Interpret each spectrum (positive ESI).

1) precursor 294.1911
strong (>30%): 249.1340 [C11H21O6+ loss of C2H7N] 232.1102 217.1074 [C10H17O5+ loss of C3H11NO] 187.0967 143.0706 [C7H11O3+ loss of C6H17NO3] 111.0442 [C6H7O2+ loss of C7H21NO4]
medium (5-30%): 294.1899 [C13H28NO6+ precursor] 276.2324 204.1153 [C13H16O2+•] 173.0810 161.0811 [C7H13O4+ loss of C6H15NO2] 155.0703 [C8H11O3+ loss of C5H17NO3] 129.0547 [C6H9O3+ loss of C7H19NO3] 115.0756 [C6H11O2+ loss of C7H17NO4]
weak (<5%): 232.0869 199.0973 126.0911 122.0735 83.0494 [C5H7O+]
-> Likely formula C13H24O6 ([M+NH4]+, ion C13H28NO6+). This scan alone may not settle the call. (p = 0.76). RT 4.9 min.

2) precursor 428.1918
strong (>30%): 411.1710 393.1573 393.1155 375.1442 [C20H23O7+ loss of 2 H2O + NH3] 357.1331 [C20H21O6+ loss of H9NO3] 347.1494 [C19H23O6+ loss of CH7NO3] 329.1384 [C19H21O5+ loss of CH9NO4] 315.1225 [C18H19O5+ loss of C2H11NO4] 301.1443 [C18H21O4+ loss of C2H9NO5]
medium (5-30%): 411.1251 379.1406 375.1056 365.1626 365.1181 361.1284 [C19H21O7+ loss of CH9NO2] 351.1456 347.1120 [C18H19O7+ loss of C2H11NO2] 343.1151 333.1338 [C18H21O6+ loss of C2H9NO3] 333.0963 [C17H17O7+ loss of C3H13NO2] 319.1182 [C17H19O6+ loss of C3H11NO3] 311.1284 [C19H19O4+ loss of CH11NO5] 301.1076 [C17H17O5+ loss of C3H13NO4] 297.1122 [C18H17O4+ loss of C2H13NO5] 287.1281 [C17H19O4+ loss of C3H11NO5] 285.1484 [C18H21O3+ loss of C2H9NO6] 283.1331 [C18H19O3+ loss of C2H11NO6] 273.1119 269.1173 [C17H17O3+ loss of C3H13NO6] 259.1330 [C16H19O3+ loss of C4H11NO6] 259.0973 255.1380 [C17H19O2+ loss of C3H11NO7] 245.1174 [C15H17O3+ loss of C5H13NO6] 243.1016 227.1071 [C15H15O2+] 215.1071 [C14H15O2+]
-> Likely formula C20H26O9 ([M+NH4]+, ion C20H30NO9+). (p = 0.98). RT 5.0 min.

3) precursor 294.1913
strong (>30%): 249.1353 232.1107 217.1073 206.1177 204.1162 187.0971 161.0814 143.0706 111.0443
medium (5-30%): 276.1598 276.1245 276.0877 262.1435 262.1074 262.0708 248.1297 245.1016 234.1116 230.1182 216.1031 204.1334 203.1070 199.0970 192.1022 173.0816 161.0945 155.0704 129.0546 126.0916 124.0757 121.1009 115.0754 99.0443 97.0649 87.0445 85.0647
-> Best ion formula, uncertain: C13H28NO6+. This scan alone may not settle the call. RT 5.0 min.

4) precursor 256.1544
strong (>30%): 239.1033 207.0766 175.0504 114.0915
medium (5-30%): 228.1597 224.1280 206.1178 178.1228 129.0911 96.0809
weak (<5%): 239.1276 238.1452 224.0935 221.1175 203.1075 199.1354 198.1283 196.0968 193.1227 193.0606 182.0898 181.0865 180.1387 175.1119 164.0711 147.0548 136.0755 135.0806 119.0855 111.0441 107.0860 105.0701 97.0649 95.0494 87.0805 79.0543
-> Best ion formula, uncertain: C13H22NO4+. Possibly formed in the source. Much of the strong signal is not assigned to this ion. RT 5.0 min.

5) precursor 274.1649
strong (>30%): 256.1543 [C13H22NO4+ loss of H2O] 224.1283 [C12H18NO3+ loss of CH6O2] 206.1176 [C12H16NO2+ loss of CH8O3] 114.0914 [C6H12NO+ loss of C7H12O4] 96.0808 [C6H10N+ loss of C7H14O5]
medium (5-30%): 274.1643 [C13H24NO5+ precursor] 228.1596 [C12H22NO3+ loss of CH2O2] 178.1227 [C11H16NO+ loss of C2H8O4] 146.1176 [C7H16NO2+ loss of C6H8O3] 129.0910 [C7H13O2+ loss of C6H11NO3]
weak (<5%): 242.1386 [C12H20NO4+ loss of CH4O] 214.1432 180.1383 [C11H18NO+ loss of C2H6O4] 111.0442 101.0599 97.0649 79.0545
-> Tentatively 6-[(6-methoxy-6-oxohexyl)amino]-6-oxohexanoic acid, COC(=O)CCCCCNC(=O)CCCCC(=O)O (C13H23NO5, [M+H]+). (p = 0.67). RT 5.0 min.
Chance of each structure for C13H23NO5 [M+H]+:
6-[(6-methoxy-6-oxohexyl)amino]-6-oxohexanoic acid, COC(=O)CCCCCNC(=O)CCCCC(=O)O 0.67
none of these 0.33

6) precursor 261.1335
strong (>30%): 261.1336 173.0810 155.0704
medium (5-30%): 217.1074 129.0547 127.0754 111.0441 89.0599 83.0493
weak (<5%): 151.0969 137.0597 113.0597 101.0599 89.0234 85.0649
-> Likely magnesium adduct ion: MgC12H19N3O2+. (p = 0.65). RT 5.2 min.

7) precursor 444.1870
strong (>30%): 427.1575 409.1472 391.1851 [C17H29NO9+•] 391.1351 381.1559 [C19H25O8+ loss of CH5NO2] 377.1224 [C19H21O8+ loss of CH9NO2] 363.1441 [C19H23O7+ loss of CH7NO3] 349.1280 [C18H21O7+ loss of C2H9NO3] 345.1330 [C19H21O6+ loss of CH9NO4] 331.1177 [C18H19O6+ loss of C2H11NO4] 317.1392 [C18H21O5+ loss of C2H9NO5] 303.1230 [C17H19O5+ loss of C3H11NO5] 285.1120 [C17H17O4+ loss of C3H13NO6] 243.1018 [C15H15O3+]
medium (5-30%): 395.1321 373.1660 373.1267 359.1115 345.1708 335.1504 331.1547 [C19H23O5+ loss of CH7NO5] 317.1018 [C17H17O6+ loss of C3H13NO4] 313.1440 [C19H21O4+ loss of CH9NO6] 313.1072 [C18H17O5+ loss of C2H13NO5] 299.1280 [C18H19O4+ loss of C2H11NO6] 289.1435 [C17H21O4+ loss of C3H9NO6] 289.1131 [C9H21O10+ loss of C11H9N] 275.1280 [C16H19O4+ loss of C4H11NO6] 271.1329 [C17H19O3+ loss of C3H11NO7] 261.1122 [C15H17O4+ loss of C5H13NO6] 257.1183 245.1175 [C15H17O3+ loss of C5H13NO7] 231.1021 [C14H15O3+] 229.1232 [C15H17O2+] 203.1077 [C13H15O2+] 173.0961 [C12H13O+]
-> Composition C20H30NO10+; not identified further. (p = 1.00). RT 5.2 min.

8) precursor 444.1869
strong (>30%): 427.1565 409.1476 391.1834 [C17H29NO9+•] 391.1332 381.1546 [C19H25O8+ loss of CH5NO2] 377.1231 [C19H21O8+ loss of CH9NO2] 363.1441 [C19H23O7+ loss of CH7NO3] 349.1284 [C18H21O7+ loss of C2H9NO3] 345.1711 345.1332 [C19H21O6+ loss of CH9NO4] 331.1174 [C18H19O6+ loss of C2H11NO4] 317.1392 [C18H21O5+ loss of C2H9NO5] 303.1230 [C17H19O5+ loss of C3H11NO5] 285.1125 [C17H17O4+ loss of C3H13NO6]
medium (5-30%): 395.1320 367.1404 359.1123 [C19H19O7+ loss of CH11NO3] 335.1491 [C18H23O6+ loss of C2H7NO4] 331.1562 327.1235 [C19H19O5+ loss of CH11NO5] 317.1018 [C17H17O6+ loss of C3H13NO4] 313.1432 [C19H21O4+ loss of CH9NO6] 313.1074 [C18H17O5+ loss of C2H13NO5] 289.1077 287.1280 [C17H19O4+ loss of C3H11NO6] 285.1484 [C18H21O3+ loss of C2H9NO7] 271.1329 [C17H19O3+ loss of C3H11NO7] 271.0982 257.1172 245.1177 [C15H17O3+ loss of C5H13NO7] 243.1015 [C15H15O3+] 231.1021 [C14H15O3+] 217.0858 [C13H13O3+] 201.0918 [C13H13O2+] 173.0961 [C12H13O+] 117.0548 [C5H9O3+]
-> Composition C20H30NO10+; not identified further. (p = 1.00). RT 5.4 min.

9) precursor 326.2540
strong (>30%): 309.2273 [C15H33O6+ loss of NH3] 175.1330 [C9H19O3+ loss of C6H17NO3] 117.0911 [C6H13O2+]
medium (5-30%): 233.1749 [C12H25O4+ loss of C3H11NO2] 193.1435 [C9H21O4+ loss of C6H15NO2]
weak (<5%): 309.1338 291.1229 263.1272 251.1853 [C12H27O5+ loss of C3H9NO] 245.1176 135.1019 115.0754 [C6H11O2+] 101.0961 99.0805
-> [M+NH4]+ of C15H32O6; a weak lead is PPG (5), CC(O)COC(C)COC(C)COC(C)COC(C)CO or something close to it. (p = 0.57). RT 5.5 min.
Chance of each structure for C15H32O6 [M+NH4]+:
PPG (5), CC(O)COC(C)COC(C)COC(C)COC(C)CO 0.33
OCCCOCCCOCCCOCCCOCCCO 0.22
CC(O)COCC(C)OCC(C)OCC(C)OCC(C)O (in silico) 0.06
CC(O)COC(C)COCC(C)OCC(C)OCC(C)O 0.04
CC(O)COCC(C)OC(C)COCC(C)OC(C)CO 0.03
none of these 0.32

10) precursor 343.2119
strong (>30%): 325.2018 [C18H29O5+ loss of H2O] 307.1903 [C18H27O4+ loss of 2 H2O] 289.1800 [C18H25O3+ loss of 3 H2O] 281.1750 [C16H25O4+ loss of C2H6O2] 271.1695 [C18H23O2+ loss of H8O4] 263.1645 [C16H23O3+ loss of C2H8O3] 261.1853 [C17H25O2+ loss of CH6O4] 251.1276 245.1539 [C16H21O2+ loss of C2H10O4] 243.1748 [C17H23O+ loss of CH8O5] 235.1695 [C15H23O2+ loss of C3H8O4] 233.1176 221.1539 [C14H21O2+ loss of C4H10O4] 217.1591 [C15H21O+ loss of C3H10O5] 205.1223 198.1491 195.1379 [C12H19O2+ loss of C6H12O4] 187.1118 [C13H15O+ loss of C5H16O5] 179.1069 [C11H15O2+ loss of C7H16O4] 170.1544 165.0914 [C10H13O2+ loss of C8H18O4] 159.1172 [C12H15+ loss of C6H16O6] 149.0964 [C10H13O+ loss of C8H18O5] 139.0756 [C8H11O2+] 121.1013 [C9H13+] 119.0856 [C9H11+] 111.0442 [C6H7O2+] 107.0857 [C8H11+]
medium (5-30%): 225.1123 [C12H17O4+ loss of C6H14O2] 189.1639 [C14H21+ loss of C4H10O6] 161.0963 [C11H13O+ loss of C7H18O5] 135.0807 [C9H11O+] 133.1012 [C10H13+] 109.1011 [C8H13+] 109.0649 [C7H9O+] 93.0700 [C7H9+]
-> Likely formula C18H30O6 ([M+H]+, ion C18H31O6+). (p = 0.90). RT 5.5 min.

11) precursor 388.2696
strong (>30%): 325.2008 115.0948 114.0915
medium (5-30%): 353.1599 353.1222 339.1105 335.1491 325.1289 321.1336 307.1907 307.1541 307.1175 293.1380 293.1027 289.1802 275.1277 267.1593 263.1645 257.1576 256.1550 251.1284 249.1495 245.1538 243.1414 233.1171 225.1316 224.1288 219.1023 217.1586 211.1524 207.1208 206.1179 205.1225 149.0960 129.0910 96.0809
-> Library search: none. No formula scored well. Fragments with one fitting formula: 149.0960 C10H13O+, 129.0910 C7H13O2+, 114.0915 C6H12NO+, 96.0809 C6H10N+. RT 5.5 min.

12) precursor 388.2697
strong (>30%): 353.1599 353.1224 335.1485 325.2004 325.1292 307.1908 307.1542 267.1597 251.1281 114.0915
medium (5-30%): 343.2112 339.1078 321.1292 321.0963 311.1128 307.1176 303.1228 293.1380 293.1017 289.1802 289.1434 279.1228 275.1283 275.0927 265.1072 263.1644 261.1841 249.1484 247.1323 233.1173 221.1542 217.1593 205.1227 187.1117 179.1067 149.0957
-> Best ion formula, uncertain: C20H38NO6+. Much of the strong signal is not assigned to this ion. RT 5.6 min.

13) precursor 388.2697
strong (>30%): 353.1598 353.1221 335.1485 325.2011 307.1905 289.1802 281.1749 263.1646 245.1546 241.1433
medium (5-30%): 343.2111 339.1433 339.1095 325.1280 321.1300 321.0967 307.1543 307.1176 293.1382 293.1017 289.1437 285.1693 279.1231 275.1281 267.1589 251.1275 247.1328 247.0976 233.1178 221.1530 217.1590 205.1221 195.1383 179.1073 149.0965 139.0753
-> Best ion formula, uncertain: C20H38NO6+. Much of the strong signal is not assigned to this ion. RT 5.7 min.

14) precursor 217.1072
strong (>30%): 217.1070 [C10H17O5+ precursor] 199.1524 173.0810 [C8H13O4+ loss of C2H4O] 171.1576 155.0704 [C8H11O3+ loss of C2H6O2] 111.0442 [C6H7O2+ loss of C4H10O3]
medium (5-30%): 199.0966 [C10H15O4+ loss of H2O] 182.1261 170.1543 157.0864 [C8H13O3+ loss of C2H4O2] 129.0547 [C6H9O3+ loss of C4H8O2] 101.0598 [C5H9O2+ loss of C5H8O3] 97.0650 [C6H9O+ loss of C4H8O4] 89.0599 [C4H9O2+ loss of C6H8O3] 85.0650 [C5H9O+ loss of C5H8O4] 83.0494 [C5H7O+ loss of C5H10O4]
weak (<5%): 185.0804 181.1413 159.1168 153.1470 153.0549 147.0652 127.0756 [C7H11O2+ loss of C3H6O3] 125.0598 [C7H9O2+ loss of C3H8O3] 121.1011 115.0950 114.0914 113.0600 111.0806 93.0702 89.1156 89.0235 88.1124 87.0442 83.0858 81.0703
-> Likely formula C10H16O5 ([M+H]+, ion C10H17O5+). (p = 0.77). RT 5.8 min.

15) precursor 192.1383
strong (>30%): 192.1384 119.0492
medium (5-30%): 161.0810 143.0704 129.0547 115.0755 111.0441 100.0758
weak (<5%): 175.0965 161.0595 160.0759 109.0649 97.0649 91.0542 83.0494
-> Composition C12H18NO+; not identified further. RT 6.0 min.

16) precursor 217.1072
strong (>30%): 217.1070 [C10H17O5+ precursor] 185.1368 173.0810 [C8H13O4+ loss of C2H4O] 157.1420 155.0704 [C8H11O3+ loss of C2H6O2] 111.0442 [C6H7O2+ loss of C4H10O3]
medium (5-30%): 199.0965 [C10H15O4+ loss of H2O] 184.1334 157.0861 [C8H13O3+ loss of C2H4O2] 156.1384 129.0909 [C7H13O2+ loss of C3H4O3] 129.0547 [C6H9O3+ loss of C4H8O2] 101.0598 [C5H9O2+ loss of C5H8O3] 97.0649 [C6H9O+ loss of C4H8O4] 89.0598 [C4H9O2+ loss of C6H8O3] 85.0650 [C5H9O+ loss of C5H8O4] 83.0493 [C5H7O+ loss of C5H10O4]
weak (<5%): 182.1259 171.1177 167.1264 164.1153 157.1010 143.0857 143.0705 139.1313 127.0756 [C7H11O2+ loss of C3H6O3] 125.0598 116.0789 115.0755 113.0598 112.0473 111.0805 95.0495 86.0684 83.0856 75.1000
-> Composition C10H17O5+; not identified further. This scan alone may not settle the call. (p = 0.97). RT 6.1 min.

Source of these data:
Source given for the study: environmental samples
MS platform: Q Exactive
Setting: coral reef
Material: reef water dissolved organic matter
Project: Moorea2021 Diel PearlJam Recharge
Accession: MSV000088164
